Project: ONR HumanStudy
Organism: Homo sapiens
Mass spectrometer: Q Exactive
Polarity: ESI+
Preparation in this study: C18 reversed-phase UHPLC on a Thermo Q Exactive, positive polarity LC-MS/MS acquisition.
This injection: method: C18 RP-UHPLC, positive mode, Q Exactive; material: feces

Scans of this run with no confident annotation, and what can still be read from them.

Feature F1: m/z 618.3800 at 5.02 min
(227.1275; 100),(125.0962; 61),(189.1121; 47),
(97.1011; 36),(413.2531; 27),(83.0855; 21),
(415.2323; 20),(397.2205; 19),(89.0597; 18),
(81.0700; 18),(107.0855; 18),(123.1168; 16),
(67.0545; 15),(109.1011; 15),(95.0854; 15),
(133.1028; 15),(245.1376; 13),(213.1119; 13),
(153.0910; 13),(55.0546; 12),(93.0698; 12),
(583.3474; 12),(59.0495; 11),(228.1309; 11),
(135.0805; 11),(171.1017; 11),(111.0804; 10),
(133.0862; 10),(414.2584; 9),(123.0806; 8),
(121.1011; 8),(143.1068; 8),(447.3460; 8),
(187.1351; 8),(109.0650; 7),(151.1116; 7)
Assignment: Tentative composition C31H56NO11+.
Peak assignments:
55.0546 C4H7+
59.0495 C3H7O+
67.0545 C5H7+
81.0700 C6H9+
83.0855 C6H11+
89.0597 C4H9O2+
93.0698 C7H9+
95.0854 C7H11+
97.1011 C7H13+
107.0855 C8H11+
109.0650 C7H9O+
109.1011 C8H13+
111.0804 C7H11O+
123.1168 C9H15+
133.0862 C6H13O3+
143.1068 C8H15O2+
151.1116 C10H15O+
153.0910 C9H13O2+
171.1017 C9H15O3+
189.1121 C9H17O4+
213.1119 C11H17O4+
227.1275 C12H19O4+
245.1376 C12H21O5+
397.2205 C21H33O7+
413.2531 C22H37O7+
415.2323 C21H35O8+
447.3460 C28H47O4+
583.3474 C31H51O10+ (loss of H2O + NH3)

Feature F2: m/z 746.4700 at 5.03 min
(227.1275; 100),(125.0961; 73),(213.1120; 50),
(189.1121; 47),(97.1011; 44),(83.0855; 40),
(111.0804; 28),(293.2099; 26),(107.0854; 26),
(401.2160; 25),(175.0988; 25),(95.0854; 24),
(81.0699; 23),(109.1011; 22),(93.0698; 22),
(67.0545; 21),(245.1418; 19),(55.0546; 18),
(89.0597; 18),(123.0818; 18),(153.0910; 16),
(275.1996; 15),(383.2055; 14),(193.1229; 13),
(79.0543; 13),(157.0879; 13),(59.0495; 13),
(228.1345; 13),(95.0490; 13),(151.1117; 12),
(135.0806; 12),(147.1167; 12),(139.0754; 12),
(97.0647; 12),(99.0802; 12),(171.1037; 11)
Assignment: By mass alone: 147.1167 C11H15+, 109.1011 C8H13+, 107.0854 C8H11+, 97.1011 C7H13+, 95.0854 C7H11+, 93.0698 C7H9+, 89.0597 C4H9O2+, 83.0855 C6H11+, 81.0699 C6H9+, 79.0543 C6H7+, 67.0545 C5H7+, 59.0495 C3H7O+, 55.0546 C4H7+. Possible markers: 89.0597 (polyethylene glycol unit). Formula candidates: C38H68NO13+ (96% of fragment height).

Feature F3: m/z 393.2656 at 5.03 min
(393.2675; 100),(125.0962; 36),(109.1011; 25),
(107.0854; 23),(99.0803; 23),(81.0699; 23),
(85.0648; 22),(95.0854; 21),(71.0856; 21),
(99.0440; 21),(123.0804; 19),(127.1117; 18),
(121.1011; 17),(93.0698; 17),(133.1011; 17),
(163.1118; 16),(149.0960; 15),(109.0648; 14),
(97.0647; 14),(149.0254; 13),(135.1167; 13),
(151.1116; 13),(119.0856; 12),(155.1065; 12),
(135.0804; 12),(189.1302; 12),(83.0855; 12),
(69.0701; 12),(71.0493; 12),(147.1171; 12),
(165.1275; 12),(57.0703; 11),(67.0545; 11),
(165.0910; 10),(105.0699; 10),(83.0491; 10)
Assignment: By mass alone: 147.1171 C11H15+, 135.1167 C10H15+, 133.1011 C10H13+, 119.0856 C9H11+, 109.1011 C8H13+, 107.0854 C8H11+, 105.0699 C8H9+, 95.0854 C7H11+, 93.0698 C7H9+, 83.0855 C6H11+, 81.0699 C6H9+, 71.0856 C5H11+, 69.0701 C5H9+, 67.0545 C5H7+, 57.0703 C4H9+. Formula candidates: C24H33N4O+ (100% of fragment height); C23H37O5+ (96% of fragment height); C20H41O5S+ (100% of fragment height). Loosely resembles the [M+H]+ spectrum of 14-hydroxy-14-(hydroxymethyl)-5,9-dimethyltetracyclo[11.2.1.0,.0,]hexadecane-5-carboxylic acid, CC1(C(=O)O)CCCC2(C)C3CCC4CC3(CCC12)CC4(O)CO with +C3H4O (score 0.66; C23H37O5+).

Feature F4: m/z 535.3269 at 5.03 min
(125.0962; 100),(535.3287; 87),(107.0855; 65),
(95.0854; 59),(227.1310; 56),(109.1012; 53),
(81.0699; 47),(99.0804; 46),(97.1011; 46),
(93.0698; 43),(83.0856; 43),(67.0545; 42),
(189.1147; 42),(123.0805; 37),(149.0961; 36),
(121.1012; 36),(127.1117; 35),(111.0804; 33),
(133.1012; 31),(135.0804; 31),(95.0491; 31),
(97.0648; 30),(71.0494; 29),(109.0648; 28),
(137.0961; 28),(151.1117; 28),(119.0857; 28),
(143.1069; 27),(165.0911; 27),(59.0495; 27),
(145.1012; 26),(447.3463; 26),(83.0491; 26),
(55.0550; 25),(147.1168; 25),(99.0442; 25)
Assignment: By mass alone: 147.1168 C11H15+, 145.1012 C11H13+, 133.1012 C10H13+, 119.0857 C9H11+, 109.1012 C8H13+, 107.0855 C8H11+, 97.1011 C7H13+, 95.0854 C7H11+, 93.0698 C7H9+, 83.0856 C6H11+, 81.0699 C6H9+, 67.0545 C5H7+, 59.0495 C3H7O+, 55.0550 C4H7+.

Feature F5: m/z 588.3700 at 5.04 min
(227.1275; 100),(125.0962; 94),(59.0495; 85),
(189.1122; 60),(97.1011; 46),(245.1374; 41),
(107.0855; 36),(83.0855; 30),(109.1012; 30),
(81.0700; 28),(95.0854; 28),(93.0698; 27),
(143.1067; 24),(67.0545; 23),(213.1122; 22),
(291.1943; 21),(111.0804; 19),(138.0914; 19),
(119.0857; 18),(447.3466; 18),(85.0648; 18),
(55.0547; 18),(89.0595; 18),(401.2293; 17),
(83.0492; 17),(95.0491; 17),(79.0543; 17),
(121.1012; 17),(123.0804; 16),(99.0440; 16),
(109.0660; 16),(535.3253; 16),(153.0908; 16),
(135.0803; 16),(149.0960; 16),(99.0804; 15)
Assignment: Ion C30H54NO10+, likely [M+NH4]+ of C30H50O10; structure open. This scan alone may not settle the call.
Peak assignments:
55.0547 C4H7+
59.0495 C3H7O+
67.0545 C5H7+
79.0543 C6H7+
81.0700 C6H9+
83.0492 C5H7O+
83.0855 C6H11+
85.0648 C5H9O+
89.0595 C4H9O2+
93.0698 C7H9+
95.0491 C6H7O+
95.0854 C7H11+
97.1011 C7H13+
99.0440 C5H7O2+
99.0804 C6H11O+
107.0855 C8H11+
109.0660 C7H9O+
109.1012 C8H13+
111.0804 C7H11O+
119.0857 C9H11+
143.1067 C8H15O2+
153.0908 C9H13O2+
189.1122 C9H17O4+
213.1122 C11H17O4+
227.1275 C12H19O4+
245.1374 C12H21O5+
291.1943 C18H27O3+
447.3466 C28H47O4+
535.3253 C30H47O8+ (loss of 2 H2O + NH3)

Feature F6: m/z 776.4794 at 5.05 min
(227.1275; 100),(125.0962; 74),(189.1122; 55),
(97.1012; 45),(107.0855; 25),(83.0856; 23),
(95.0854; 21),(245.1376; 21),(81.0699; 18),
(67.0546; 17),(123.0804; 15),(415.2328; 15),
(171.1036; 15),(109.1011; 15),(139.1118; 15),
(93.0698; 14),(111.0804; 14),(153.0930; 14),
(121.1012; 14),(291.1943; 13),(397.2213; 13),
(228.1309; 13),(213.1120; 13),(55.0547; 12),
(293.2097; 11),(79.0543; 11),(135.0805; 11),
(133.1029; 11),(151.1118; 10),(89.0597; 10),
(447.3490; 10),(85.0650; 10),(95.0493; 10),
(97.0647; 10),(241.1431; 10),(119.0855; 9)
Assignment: Ion C39H70NO14+, likely [M+NH4]+ of C39H66O14; structure open.
Peak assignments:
55.0547 C4H7+
67.0546 C5H7+
79.0543 C6H7+
81.0699 C6H9+
83.0856 C6H11+
85.0650 C5H9O+
89.0597 C4H9O2+
93.0698 C7H9+
95.0493 C6H7O+
95.0854 C7H11+
97.0647 C6H9O+
97.1012 C7H13+
107.0855 C8H11+
109.1011 C8H13+
111.0804 C7H11O+
119.0855 C9H11+
139.1118 C9H15O+
151.1118 C10H15O+
189.1122 C9H17O4+
213.1120 C11H17O4+
227.1275 C12H19O4+
241.1431 C13H21O4+
245.1376 C12H21O5+
291.1943 C18H27O3+
293.2097 C18H29O3+
397.2213 C21H33O7+
415.2328 C21H35O8+
447.3490 C28H47O4+

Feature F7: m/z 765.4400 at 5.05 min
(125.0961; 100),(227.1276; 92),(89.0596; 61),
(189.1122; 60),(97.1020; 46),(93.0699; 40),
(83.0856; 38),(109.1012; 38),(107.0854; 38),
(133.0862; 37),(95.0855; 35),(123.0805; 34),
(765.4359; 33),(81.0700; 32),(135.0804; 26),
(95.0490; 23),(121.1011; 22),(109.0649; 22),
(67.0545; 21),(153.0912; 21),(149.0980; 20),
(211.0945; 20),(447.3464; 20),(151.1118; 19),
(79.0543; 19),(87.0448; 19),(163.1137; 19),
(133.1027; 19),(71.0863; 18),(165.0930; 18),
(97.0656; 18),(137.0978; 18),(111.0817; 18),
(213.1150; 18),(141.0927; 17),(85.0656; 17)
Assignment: Tentative composition C39H66NaO13+. This scan alone may not settle the call.
Peak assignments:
67.0545 C5H7+
71.0863 C5H11+
79.0543 C6H7+
81.0700 C6H9+
83.0856 C6H11+
85.0656 C5H9O+
87.0448 C4H7O2+
89.0596 C4H9O2+
93.0699 C7H9+
95.0490 C6H7O+
95.0855 C7H11+
97.0656 C6H9O+
97.1020 C7H13+
107.0854 C8H11+
109.0649 C7H9O+
109.1012 C8H13+
111.0817 C7H11O+
133.0862 C6H13O3+
151.1118 C10H15O+
153.0912 C9H13O2+
189.1122 C9H17O4+
211.0945 C9H16NaO4+
227.1276 C12H19O4+
765.4359 precursor

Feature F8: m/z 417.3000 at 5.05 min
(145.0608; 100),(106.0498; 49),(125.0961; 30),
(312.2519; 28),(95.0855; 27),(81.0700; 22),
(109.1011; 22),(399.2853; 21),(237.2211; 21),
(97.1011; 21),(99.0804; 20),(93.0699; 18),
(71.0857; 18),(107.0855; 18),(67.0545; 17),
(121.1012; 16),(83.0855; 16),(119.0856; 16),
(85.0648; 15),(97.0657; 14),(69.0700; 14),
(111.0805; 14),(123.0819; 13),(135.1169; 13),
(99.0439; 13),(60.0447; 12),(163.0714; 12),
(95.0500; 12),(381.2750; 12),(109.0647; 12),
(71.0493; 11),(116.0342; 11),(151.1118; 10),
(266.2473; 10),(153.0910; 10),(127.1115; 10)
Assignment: Tentative composition C26H41O4+. This ion alone may not settle the call.
Peak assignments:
67.0545 C5H7+
69.0700 C5H9+
71.0493 C4H7O+
71.0857 C5H11+
81.0700 C6H9+
83.0855 C6H11+
85.0648 C5H9O+
93.0699 C7H9+
95.0500 C6H7O+
95.0855 C7H11+
97.0657 C6H9O+
97.1011 C7H13+
99.0439 C5H7O2+
99.0804 C6H11O+
107.0855 C8H11+
109.0647 C7H9O+
109.1011 C8H13+
111.0805 C7H11O+
119.0856 C9H11+
127.1115 C8H15O+
135.1169 C10H15+
151.1118 C10H15O+
153.0910 C9H13O2+
237.2211 C16H29O+

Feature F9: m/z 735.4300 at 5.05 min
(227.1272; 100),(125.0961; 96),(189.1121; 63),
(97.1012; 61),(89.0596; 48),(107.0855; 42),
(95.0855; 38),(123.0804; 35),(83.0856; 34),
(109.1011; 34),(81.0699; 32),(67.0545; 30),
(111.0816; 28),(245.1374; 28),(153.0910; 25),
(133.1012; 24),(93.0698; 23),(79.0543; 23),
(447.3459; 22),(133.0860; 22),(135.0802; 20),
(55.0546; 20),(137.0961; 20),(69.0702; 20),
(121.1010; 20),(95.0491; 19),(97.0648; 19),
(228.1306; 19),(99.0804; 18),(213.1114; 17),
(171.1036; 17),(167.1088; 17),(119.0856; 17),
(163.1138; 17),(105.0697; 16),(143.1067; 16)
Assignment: By mass alone: 133.1012 C10H13+, 119.0856 C9H11+, 111.0816 C7H11O+, 109.1011 C8H13+, 107.0855 C8H11+, 105.0697 C8H9+, 97.1012 C7H13+, 95.0855 C7H11+, 93.0698 C7H9+, 89.0596 C4H9O2+, 83.0856 C6H11+, 81.0699 C6H9+, 79.0543 C6H7+, 69.0702 C5H9+, 67.0545 C5H7+, 55.0546 C4H7+. Possible markers: 89.0596 (polyethylene glycol unit). Formula candidates: C40H63O12+ (100% of fragment height).

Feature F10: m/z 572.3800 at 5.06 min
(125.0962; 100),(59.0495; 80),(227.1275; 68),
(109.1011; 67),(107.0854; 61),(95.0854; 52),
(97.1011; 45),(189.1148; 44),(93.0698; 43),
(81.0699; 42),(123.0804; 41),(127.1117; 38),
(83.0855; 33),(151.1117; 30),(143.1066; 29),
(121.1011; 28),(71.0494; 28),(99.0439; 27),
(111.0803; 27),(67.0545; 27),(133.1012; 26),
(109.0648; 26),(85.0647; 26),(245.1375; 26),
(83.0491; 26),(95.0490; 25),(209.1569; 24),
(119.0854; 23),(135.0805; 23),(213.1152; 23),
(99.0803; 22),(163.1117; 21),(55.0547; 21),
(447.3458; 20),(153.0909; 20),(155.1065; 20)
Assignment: By mass alone: 133.1012 C10H13+, 119.0854 C9H11+, 109.1011 C8H13+, 107.0854 C8H11+, 97.1011 C7H13+, 95.0854 C7H11+, 93.0698 C7H9+, 83.0855 C6H11+, 81.0699 C6H9+, 67.0545 C5H7+, 59.0495 C3H7O+, 55.0547 C4H7+. Formula candidates: C30H54NO9+ (100% of fragment height).

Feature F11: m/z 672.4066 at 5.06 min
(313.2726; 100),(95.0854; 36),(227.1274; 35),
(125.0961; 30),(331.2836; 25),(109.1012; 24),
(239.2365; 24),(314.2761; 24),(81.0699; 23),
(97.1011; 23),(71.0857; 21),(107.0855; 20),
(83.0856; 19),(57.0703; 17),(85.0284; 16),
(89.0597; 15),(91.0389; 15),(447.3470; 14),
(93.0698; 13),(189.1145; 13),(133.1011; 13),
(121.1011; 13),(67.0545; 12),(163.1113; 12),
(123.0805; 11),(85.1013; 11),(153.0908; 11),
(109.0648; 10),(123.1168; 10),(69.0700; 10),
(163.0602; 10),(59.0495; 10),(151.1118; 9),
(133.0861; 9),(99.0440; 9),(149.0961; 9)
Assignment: By mass alone: 133.1011 C10H13+, 123.1168 C9H15+, 109.1012 C8H13+, 107.0855 C8H11+, 97.1011 C7H13+, 95.0854 C7H11+, 93.0698 C7H9+, 91.0389 C3H7O3+, 89.0597 C4H9O2+, 85.1013 C6H13+, 85.0284 C4H5O2+, 83.0856 C6H11+, 81.0699 C6H9+, 71.0857 C5H11+, 69.0700 C5H9+, 67.0545 C5H7+, 59.0495 C3H7O+, 57.0703 C4H9+. Possible markers: 89.0597 (polyethylene glycol unit).

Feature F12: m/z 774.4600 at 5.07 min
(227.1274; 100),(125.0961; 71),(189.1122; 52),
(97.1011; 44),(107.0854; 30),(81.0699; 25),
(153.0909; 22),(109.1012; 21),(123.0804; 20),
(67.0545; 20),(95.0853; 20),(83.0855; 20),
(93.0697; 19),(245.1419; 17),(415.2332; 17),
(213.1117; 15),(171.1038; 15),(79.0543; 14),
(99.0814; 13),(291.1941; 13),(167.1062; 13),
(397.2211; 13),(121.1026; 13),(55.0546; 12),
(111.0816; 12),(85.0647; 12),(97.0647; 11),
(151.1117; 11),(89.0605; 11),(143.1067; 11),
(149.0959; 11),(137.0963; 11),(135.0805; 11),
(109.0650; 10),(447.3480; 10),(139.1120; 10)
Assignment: By mass alone: 111.0816 C7H11O+, 109.1012 C8H13+, 107.0854 C8H11+, 99.0814 C6H11O+, 97.1011 C7H13+, 95.0853 C7H11+, 93.0697 C7H9+, 89.0605 C4H9O2+, 83.0855 C6H11+, 81.0699 C6H9+, 79.0543 C6H7+, 67.0545 C5H7+, 55.0546 C4H7+.

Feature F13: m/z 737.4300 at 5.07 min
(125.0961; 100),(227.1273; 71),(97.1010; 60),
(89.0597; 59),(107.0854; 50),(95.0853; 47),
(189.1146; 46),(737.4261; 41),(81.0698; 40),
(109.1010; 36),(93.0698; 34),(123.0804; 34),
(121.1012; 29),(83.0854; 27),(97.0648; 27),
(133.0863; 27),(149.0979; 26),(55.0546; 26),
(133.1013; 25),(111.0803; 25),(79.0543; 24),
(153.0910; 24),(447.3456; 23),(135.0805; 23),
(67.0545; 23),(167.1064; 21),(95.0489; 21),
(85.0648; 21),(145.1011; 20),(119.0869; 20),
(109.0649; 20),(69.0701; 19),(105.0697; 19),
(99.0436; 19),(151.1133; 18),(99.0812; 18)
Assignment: By mass alone: 145.1011 C11H13+, 133.1013 C10H13+, 109.1010 C8H13+, 107.0854 C8H11+, 105.0697 C8H9+, 99.0812 C6H11O+, 97.1010 C7H13+, 95.0853 C7H11+, 93.0698 C7H9+, 89.0597 C4H9O2+, 83.0854 C6H11+, 81.0698 C6H9+, 79.0543 C6H7+, 69.0701 C5H9+, 67.0545 C5H7+, 55.0546 C4H7+. Possible markers: 89.0597 (polyethylene glycol unit).

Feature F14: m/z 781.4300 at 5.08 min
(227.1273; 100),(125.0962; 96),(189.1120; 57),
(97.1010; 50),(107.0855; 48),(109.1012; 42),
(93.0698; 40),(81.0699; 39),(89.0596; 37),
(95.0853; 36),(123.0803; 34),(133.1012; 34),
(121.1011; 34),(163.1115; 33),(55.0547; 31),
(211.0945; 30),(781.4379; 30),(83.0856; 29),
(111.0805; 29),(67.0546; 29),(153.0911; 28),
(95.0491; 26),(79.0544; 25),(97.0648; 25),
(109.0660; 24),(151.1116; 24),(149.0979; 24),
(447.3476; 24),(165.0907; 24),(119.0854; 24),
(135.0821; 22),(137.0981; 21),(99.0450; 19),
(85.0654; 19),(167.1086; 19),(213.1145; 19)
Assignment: Tentative composition C39H66NaO14+. This ion alone may not settle the call.
Peak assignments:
55.0547 C4H7+
67.0546 C5H7+
79.0544 C6H7+
81.0699 C6H9+
83.0856 C6H11+
85.0654 C5H9O+
89.0596 C4H9O2+
93.0698 C7H9+
95.0491 C6H7O+
95.0853 C7H11+
97.0648 C6H9O+
97.1010 C7H13+
99.0450 C5H7O2+
107.0855 C8H11+
109.0660 C7H9O+
109.1012 C8H13+
111.0805 C7H11O+
119.0854 C9H11+
133.1012 C10H13+
151.1116 C10H15O+
153.0911 C9H13O2+
163.1115 C11H15O+
165.0907 C10H13O2+
189.1120 C9H17O4+
227.1273 C12H19O4+
781.4379 precursor

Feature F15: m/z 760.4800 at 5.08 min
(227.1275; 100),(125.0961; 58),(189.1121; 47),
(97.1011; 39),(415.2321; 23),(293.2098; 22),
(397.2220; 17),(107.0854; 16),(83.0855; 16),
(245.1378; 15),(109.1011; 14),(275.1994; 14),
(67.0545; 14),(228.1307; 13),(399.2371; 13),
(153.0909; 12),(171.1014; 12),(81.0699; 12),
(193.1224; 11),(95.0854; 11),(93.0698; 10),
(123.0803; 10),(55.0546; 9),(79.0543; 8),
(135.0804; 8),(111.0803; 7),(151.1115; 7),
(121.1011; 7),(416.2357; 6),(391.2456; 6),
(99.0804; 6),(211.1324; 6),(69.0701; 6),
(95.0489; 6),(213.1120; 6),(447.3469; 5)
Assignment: Ion C39H70NO13+, likely [M+NH4]+ of C39H66O13; structure open.
Peak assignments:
55.0546 C4H7+
67.0545 C5H7+
69.0701 C5H9+
79.0543 C6H7+
81.0699 C6H9+
83.0855 C6H11+
93.0698 C7H9+
95.0489 C6H7O+
95.0854 C7H11+
97.1011 C7H13+
99.0804 C6H11O+
107.0854 C8H11+
109.1011 C8H13+
111.0803 C7H11O+
151.1115 C10H15O+
153.0909 C9H13O2+
171.1014 C9H15O3+
189.1121 C9H17O4+
193.1224 C12H17O2+
211.1324 C12H19O3+
213.1120 C11H17O4+
227.1275 C12H19O4+
245.1378 C12H21O5+
275.1994 C18H27O2+
293.2098 C18H29O3+
391.2456 C23H35O5+
397.2220 C21H33O7+
399.2371 C21H35O7+
415.2321 C21H35O8+
447.3469 C28H47O4+

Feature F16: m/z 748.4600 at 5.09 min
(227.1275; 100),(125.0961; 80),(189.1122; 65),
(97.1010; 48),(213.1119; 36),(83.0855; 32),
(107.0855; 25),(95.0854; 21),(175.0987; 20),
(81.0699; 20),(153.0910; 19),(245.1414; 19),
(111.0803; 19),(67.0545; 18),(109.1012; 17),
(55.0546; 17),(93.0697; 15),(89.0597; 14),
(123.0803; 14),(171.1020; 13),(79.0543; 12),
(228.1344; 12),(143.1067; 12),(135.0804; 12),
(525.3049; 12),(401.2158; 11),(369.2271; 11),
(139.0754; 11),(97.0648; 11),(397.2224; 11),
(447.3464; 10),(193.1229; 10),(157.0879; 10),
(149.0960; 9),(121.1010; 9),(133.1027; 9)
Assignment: By mass alone: 109.1012 C8H13+, 107.0855 C8H11+, 97.1010 C7H13+, 95.0854 C7H11+, 93.0697 C7H9+, 89.0597 C4H9O2+, 83.0855 C6H11+, 81.0699 C6H9+, 79.0543 C6H7+, 67.0545 C5H7+, 55.0546 C4H7+. Formula candidates: C41H66NO11+ (100% of fragment height).
